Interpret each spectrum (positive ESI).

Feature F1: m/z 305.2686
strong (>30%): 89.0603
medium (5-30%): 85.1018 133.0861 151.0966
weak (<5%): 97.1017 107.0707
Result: [M+H]+ of C17H36O4; a weak lead is 2-[2-(2-undecoxyethoxy)ethoxy]ethanol, CCCCCCCCCCCOCCOCCOCCO or something close to it. Class: Organooxygen compounds. RT = 10.6 min.
Assigned peaks: m/z 151.0966 C6H15O4+ (C11H22 lost); m/z 107.0707 C4H11O3+ (C13H26O lost); m/z 85.1018 C6H13+
Chance of each structure for C17H36O4 [M+H]+: 2-[2-(2-undecoxyethoxy)ethoxy]ethanol, CCCCCCCCCCCOCCOCCOCCO 0.69; 2-[2-[2-(2-methyldecoxy)ethoxy]ethoxy]ethanol, CCCCCCCCC(C)COCCOCCOCCO 0.04; not listed 0.27

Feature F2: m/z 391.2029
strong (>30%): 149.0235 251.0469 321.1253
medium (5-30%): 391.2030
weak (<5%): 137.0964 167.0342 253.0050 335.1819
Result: Likely formula C22H31O4P ([M+H]+, ion C22H32O4P+). Class: Organic phosphoric acids and derivatives. RT = 10.5 min.
Assigned peaks: m/z 391.2030 C22H32O4P+ (precursor); m/z 321.1253 C17H22O4P+ (C5H10 lost); m/z 251.0469 C12H12O4P+ (C10H20 lost)
Chance of each structure for C22H31O4P [M+H]+: bis[4-(2-methylbutan-2-yl)phenyl] hydrogen phosphate, CCC(C)(C)c1ccc(OP(=O)(O)Oc2ccc(C(C)(C)CC)cc2)cc1 0.11; not listed 0.89

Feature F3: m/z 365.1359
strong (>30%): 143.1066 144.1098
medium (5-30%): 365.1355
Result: Likely formula C20H22O5 ([M+Na]+, ion C20H22NaO5+). This scan alone may not settle the call. RT = 10.4 min.
Assigned peaks: m/z 365.1355 C20H22NaO5+ (precursor); m/z 143.1066 C8H15O2+

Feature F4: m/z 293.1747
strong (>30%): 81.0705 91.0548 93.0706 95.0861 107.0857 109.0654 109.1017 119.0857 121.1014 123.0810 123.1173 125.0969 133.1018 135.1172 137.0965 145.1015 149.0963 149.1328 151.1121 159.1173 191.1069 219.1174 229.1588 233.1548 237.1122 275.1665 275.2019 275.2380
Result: Composition C17H25O4+; not identified further. This scan alone may not settle the call. RT = 10.6 min.
Assigned peaks: m/z 237.1122 C13H17O4+ (C4H8 lost); m/z 233.1548 C15H21O2+ (C2H4O2 lost); m/z 229.1588 C16H21O+ (CH2O2 + H2O lost); m/z 191.1069 C12H15O2+ (C5H10O2 lost); m/z 159.1173 C12H15+ (C5H10O4 lost); m/z 151.1121 C10H15O+ (C7H10O3 lost); m/z 149.1328 C11H17+ (C6H8O4 lost); m/z 149.0963 C10H13O+ (C7H12O3 lost); m/z 145.1015 C11H13+ (C6H12O4 lost); m/z 137.0965 C9H13O+ (C8H12O3 lost); m/z 135.1172 C10H15+ (C7H10O4 lost); m/z 133.1018 C10H13+ (C7H12O4 lost); m/z 125.0969 C8H13O+ (C9H12O3 lost); m/z 123.1173 C9H15+ (C8H10O4 lost); m/z 123.0810 C8H11O+ (C9H14O3 lost); m/z 121.1014 C9H13+ (C8H12O4 lost); m/z 119.0857 C9H11+ (C8H14O4 lost); m/z 109.1017 C8H13+ (C9H12O4 lost); m/z 109.0654 C7H9O+ (C10H16O3 lost); m/z 107.0857 C8H11+ (C9H14O4 lost); m/z 95.0861 C7H11+ (C10H14O4 lost); m/z 93.0706 C7H9+; m/z 91.0548 C7H7+; m/z 81.0705 C6H9+

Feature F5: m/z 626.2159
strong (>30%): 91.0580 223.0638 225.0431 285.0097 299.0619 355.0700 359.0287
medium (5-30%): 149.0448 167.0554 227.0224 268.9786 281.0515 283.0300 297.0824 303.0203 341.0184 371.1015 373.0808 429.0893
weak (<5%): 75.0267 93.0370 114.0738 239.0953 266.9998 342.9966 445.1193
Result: Likely siloxane background ion. RT = 10.6 min

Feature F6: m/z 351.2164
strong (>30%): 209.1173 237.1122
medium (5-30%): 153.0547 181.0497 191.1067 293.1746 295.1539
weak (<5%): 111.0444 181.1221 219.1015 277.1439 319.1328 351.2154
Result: Ion formula probably C20H31O5+. RT = 10.4 min.
Assigned peaks: m/z 351.2154 C20H31O5+ (precursor); m/z 237.1122 C13H17O4+ (C7H14O lost); m/z 209.1173 C12H17O3+ (C8H14O2 lost); m/z 191.1067 C12H15O2+ (C8H16O3 lost); m/z 181.0497 C9H9O4+ (C11H22O lost); m/z 153.0547 C8H9O3+ (C12H22O2 lost); m/z 111.0444 C6H7O2+

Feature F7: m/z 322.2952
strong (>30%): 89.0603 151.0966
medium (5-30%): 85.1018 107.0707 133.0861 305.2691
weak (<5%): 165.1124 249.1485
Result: [M+NH4]+ of C17H36O4; a weak lead is 2-[2-(2-undecoxyethoxy)ethoxy]ethanol, CCCCCCCCCCCOCCOCCOCCO or something close to it. Class: Organooxygen compounds. RT = 10.6 min.
Assigned peaks: m/z 305.2691 C17H37O4+ (NH3 lost); m/z 151.0966 C6H15O4+ (C11H25N lost); m/z 107.0707 C4H11O3+; m/z 85.1018 C6H13+
Chance of each structure for C17H36O4 [M+NH4]+: 2-[2-(2-undecoxyethoxy)ethoxy]ethanol, CCCCCCCCCCCOCCOCCOCCO 0.69; 2-[2-[2-(9-methyldecoxy)ethoxy]ethoxy]ethanol, CC(C)CCCCCCCCOCCOCCOCCO 0.07; not listed 0.24

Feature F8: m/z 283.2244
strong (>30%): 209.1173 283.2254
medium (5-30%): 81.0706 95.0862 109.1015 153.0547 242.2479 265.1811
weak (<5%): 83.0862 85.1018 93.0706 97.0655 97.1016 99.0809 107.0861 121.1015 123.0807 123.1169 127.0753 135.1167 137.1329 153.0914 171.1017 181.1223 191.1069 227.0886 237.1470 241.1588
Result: Fragments with one fitting formula: 85.1018 C6H13+, 83.0862 C6H11+, 81.0706 C6H9+. No confident formula. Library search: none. RT = 10.7 min

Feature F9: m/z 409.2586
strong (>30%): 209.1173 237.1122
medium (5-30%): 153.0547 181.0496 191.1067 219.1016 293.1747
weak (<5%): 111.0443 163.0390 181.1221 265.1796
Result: Likely formula C23H36O6 ([M+H]+, ion C23H37O6+). RT = 10.5 min.
Assigned peaks: m/z 293.1747 C17H25O4+ (C6H12O2 lost); m/z 237.1122 C13H17O4+ (C10H20O2 lost); m/z 219.1016 C13H15O3+ (C10H22O3 lost); m/z 209.1173 C12H17O3+; m/z 191.1067 C12H15O2+; m/z 181.0496 C9H9O4+; m/z 153.0547 C8H9O3+

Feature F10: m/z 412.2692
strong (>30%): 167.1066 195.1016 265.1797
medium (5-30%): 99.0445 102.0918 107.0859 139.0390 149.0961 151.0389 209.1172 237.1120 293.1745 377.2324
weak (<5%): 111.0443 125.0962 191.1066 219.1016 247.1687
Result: Composition C22H38NO6+; not identified further. RT = 10.4 min.
Assigned peaks: m/z 237.1120 C13H17O4+ (C9H21NO2 lost); m/z 209.1172 C12H17O3+; m/z 195.1016 C11H15O3+; m/z 167.1066 C10H15O2+; m/z 151.0389 C8H7O3+; m/z 149.0961 C10H13O+; m/z 139.0390 C7H7O3+; m/z 107.0859 C8H11+; m/z 99.0445 C5H7O2+

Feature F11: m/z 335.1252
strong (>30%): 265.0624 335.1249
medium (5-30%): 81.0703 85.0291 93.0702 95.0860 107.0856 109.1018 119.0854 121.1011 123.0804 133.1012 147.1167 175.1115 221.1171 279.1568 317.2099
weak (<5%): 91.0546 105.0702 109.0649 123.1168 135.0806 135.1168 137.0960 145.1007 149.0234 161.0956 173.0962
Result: Ion formula probably C19H20NaO4+. RT = 10.5 min.
Assigned peaks: m/z 335.1249 C19H20NaO4+ (precursor); m/z 221.1171 C13H17O3+ (C6H3NaO lost); m/z 175.1115 C12H15O+ (C7H5NaO3 lost); m/z 173.0962 C12H13O+ (C7H7NaO3 lost); m/z 161.0956 C11H13O+ (C8H7NaO3 lost); m/z 149.0234 C8H5O3+ (C11H15NaO lost); m/z 147.1167 C11H15+ (C8H5NaO4 lost); m/z 145.1007 C11H13+ (C8H7NaO4 lost); m/z 137.0960 C9H13O+ (C10H7NaO3 lost); m/z 135.1168 C10H15+; m/z 135.0806 C9H11O+; m/z 133.1012 C10H13+; m/z 123.1168 C9H15+; m/z 123.0804 C8H11O+; m/z 121.1011 C9H13+; m/z 119.0854 C9H11+; m/z 109.1018 C8H13+; m/z 109.0649 C7H9O+; m/z 107.0856 C8H11+; m/z 105.0702 C8H9+; m/z 95.0860 C7H11+; m/z 93.0702 C7H9+; m/z 91.0546 C7H7+; m/z 85.0291 C4H5O2+; m/z 81.0703 C6H9+

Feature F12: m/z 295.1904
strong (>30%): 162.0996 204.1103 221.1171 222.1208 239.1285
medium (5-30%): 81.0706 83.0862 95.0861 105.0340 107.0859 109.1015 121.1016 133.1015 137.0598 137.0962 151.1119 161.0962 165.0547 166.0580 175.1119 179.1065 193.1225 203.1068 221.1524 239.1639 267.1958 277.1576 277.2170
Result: Likely formula C17H26O4 ([M+H]+, ion C17H27O4+). RT = 10.5 min.
Assigned peaks: m/z 267.1958 C16H27O3+ (CO lost); m/z 239.1285 C13H19O4+ (C4H8 lost); m/z 221.1171 C13H17O3+ (C4H10O lost); m/z 193.1225 C12H17O2+ (C5H10O2 lost); m/z 179.1065 C11H15O2+ (C6H12O2 lost); m/z 175.1119 C12H15O+ (C5H12O3 lost); m/z 165.0547 C9H9O3+ (C8H18O lost); m/z 161.0962 C11H13O+ (C6H14O3 lost); m/z 151.1119 C10H15O+ (C7H12O3 lost); m/z 137.0962 C9H13O+ (C8H14O3 lost); m/z 137.0598 C8H9O2+ (C9H18O2 lost); m/z 133.1015 C10H13+ (C7H14O4 lost); m/z 121.1016 C9H13+ (C8H14O4 lost); m/z 109.1015 C8H13+ (C9H14O4 lost); m/z 107.0859 C8H11+ (C9H16O4 lost); m/z 105.0340 C7H5O+ (C10H22O3 lost); m/z 95.0861 C7H11+; m/z 83.0862 C6H11+; m/z 81.0706 C6H9+

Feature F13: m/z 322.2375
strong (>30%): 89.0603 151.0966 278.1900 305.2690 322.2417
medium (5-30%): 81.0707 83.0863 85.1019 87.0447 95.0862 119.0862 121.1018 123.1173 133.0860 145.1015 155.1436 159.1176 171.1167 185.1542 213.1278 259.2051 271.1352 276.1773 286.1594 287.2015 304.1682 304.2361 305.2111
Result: Likely formula C19H28O3 ([M+NH4]+, ion C19H32NO3+). RT = 10.4 min

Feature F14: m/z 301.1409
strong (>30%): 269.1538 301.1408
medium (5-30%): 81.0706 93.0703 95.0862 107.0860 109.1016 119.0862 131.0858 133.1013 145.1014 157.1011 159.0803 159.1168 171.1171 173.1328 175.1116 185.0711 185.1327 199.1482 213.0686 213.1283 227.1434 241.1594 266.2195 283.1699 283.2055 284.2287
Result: Likely formula C16H22O4 ([M+Na]+, ion C16H22NaO4+). RT = 10.6 min.
Assigned peaks: m/z 301.1408 C16H22NaO4+ (precursor); m/z 227.1434 C16H19O+ (H3NaO3 lost); m/z 213.1283 C15H17O+ (CH5NaO3 lost); m/z 199.1482 C15H19+ (CH3NaO4 lost); m/z 185.1327 C14H17+ (C2H5NaO4 lost); m/z 175.1116 C12H15O+ (C4H7NaO3 lost); m/z 173.1328 C13H17+ (C3H5NaO4 lost); m/z 171.1171 C13H15+ (C3H7NaO4 lost); m/z 159.1168 C12H15+ (C4H7NaO4 lost); m/z 159.0803 C11H11O+ (C5H11NaO3 lost); m/z 157.1011 C12H13+ (C4H9NaO4 lost); m/z 145.1014 C11H13+ (C5H9NaO4 lost); m/z 133.1013 C10H13+ (C6H9NaO4 lost); m/z 131.0858 C10H11+ (C6H11NaO4 lost); m/z 119.0862 C9H11+ (C7H11NaO4 lost); m/z 109.1016 C8H13+ (C8H9NaO4 lost); m/z 107.0860 C8H11+ (C8H11NaO4 lost); m/z 95.0862 C7H11+; m/z 93.0703 C7H9+; m/z 81.0706 C6H9+

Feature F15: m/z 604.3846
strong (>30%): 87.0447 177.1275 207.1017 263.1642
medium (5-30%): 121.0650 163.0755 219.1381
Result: [M+NH4]+ of C34H50O8, probably Cc1cc(CCC(=O)OCCOCCOCCOC(=O)CCc2cc(C)c(O)c(C(C)(C)C)c2)cc(C(C)(C)C)c1O. Class: Benzene and substituted derivatives. RT = 10.6 min.
Assigned peaks: m/z 263.1642 C16H23O3+ from *CCOC(=O)CCc1cc(C)c(O)c(C(C)(C)C)c1; m/z 219.1381 C14H19O2+ from *C(=O)CCc1cc(C)c(O)c(C(C)(C)C)c1; m/z 207.1017 C12H15O3+; m/z 177.1275 C12H17O+ from *Cc1cc(C)c(O)c(C(C)(C)C)c1; m/z 163.0755 C10H11O2+; m/z 121.0650 C8H9O+; m/z 87.0447 C4H7O2+
Chance of each structure for C34H50O8 [M+NH4]+: Cc1cc(CCC(=O)OCCOCCOCCOC(=O)CCc2cc(C)c(O)c(C(C)(C)C)c2)cc(C(C)(C)C)c1O 0.85; not listed 0.15

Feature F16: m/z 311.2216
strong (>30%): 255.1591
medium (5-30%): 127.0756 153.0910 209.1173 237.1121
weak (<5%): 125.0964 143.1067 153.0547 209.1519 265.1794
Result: Ion formula probably C18H31O4+. RT = 10.7 min.
Assigned peaks: m/z 255.1591 C14H23O4+ (C4H8 lost); m/z 209.1173 C12H17O3+ (C6H14O lost); m/z 153.0910 C9H13O2+ (C9H18O2 lost); m/z 127.0756 C7H11O2+ (C11H20O2 lost)

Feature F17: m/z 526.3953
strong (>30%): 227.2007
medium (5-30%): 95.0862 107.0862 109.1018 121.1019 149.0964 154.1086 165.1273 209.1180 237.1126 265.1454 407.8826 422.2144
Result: Likely formula C26H52O9 ([M+NH4]+, ion C26H56NO9+). This scan alone may not settle the call. RT = 10.6 min.
Assigned peaks: m/z 237.1126 C13H17O4+; m/z 227.2007 C14H27O2+; m/z 209.1180 C12H17O3+; m/z 165.1273 C11H17O+; m/z 149.0964 C10H13O+; m/z 121.1019 C9H13+; m/z 109.1018 C8H13+; m/z 107.0862 C8H11+; m/z 95.0862 C7H11+

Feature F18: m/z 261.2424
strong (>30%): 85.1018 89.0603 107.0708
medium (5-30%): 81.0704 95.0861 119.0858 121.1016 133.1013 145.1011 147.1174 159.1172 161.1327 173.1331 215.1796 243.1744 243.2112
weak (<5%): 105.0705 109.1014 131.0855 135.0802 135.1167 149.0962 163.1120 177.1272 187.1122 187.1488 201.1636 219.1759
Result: [M+H]+ of C15H32O3; a weak lead is 2-(2-undecoxyethoxy)ethanol, CCCCCCCCCCCOCCOCCO or something close to it. RT = 10.7 min.
Assigned peaks: m/z 135.1167 C10H15+ (C5H18O3 lost); m/z 121.1016 C9H13+ (C6H20O3 lost); m/z 107.0708 C4H11O3+ (C11H22 lost); m/z 95.0861 C7H11+ (C8H22O3 lost); m/z 85.1018 C6H13+ (C9H20O3 lost); m/z 81.0704 C6H9+ (C9H24O3 lost)
Chance of each structure for C15H32O3 [M+H]+: 2-(2-undecoxyethoxy)ethanol, CCCCCCCCCCCOCCOCCO 0.24; not listed 0.76

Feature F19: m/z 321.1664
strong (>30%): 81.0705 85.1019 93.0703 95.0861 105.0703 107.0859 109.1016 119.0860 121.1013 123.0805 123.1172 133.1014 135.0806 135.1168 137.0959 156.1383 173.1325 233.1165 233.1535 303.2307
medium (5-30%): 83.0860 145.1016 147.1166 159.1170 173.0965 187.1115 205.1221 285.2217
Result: Fragments with one fitting formula: 159.1170 C12H15+, 145.1016 C11H13+, 135.0806 C9H11O+, 133.1014 C10H13+, 123.1172 C9H15+, 123.0805 C8H11O+, 121.1013 C9H13+, 119.0860 C9H11+, 109.1016 C8H13+, 107.0859 C8H11+, 105.0703 C8H9+, 95.0861 C7H11+, 93.0703 C7H9+, 85.1019 C6H13+, 83.0860 C6H11+, 81.0705 C6H9+. No confident formula. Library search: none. RT = 10.6 min

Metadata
Source given for the study: environmental samples
Mass spectrometer: Q Exactive
Preparation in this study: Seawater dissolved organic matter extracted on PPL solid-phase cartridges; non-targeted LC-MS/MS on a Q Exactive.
Extract: PPL solid-phase extraction
Material: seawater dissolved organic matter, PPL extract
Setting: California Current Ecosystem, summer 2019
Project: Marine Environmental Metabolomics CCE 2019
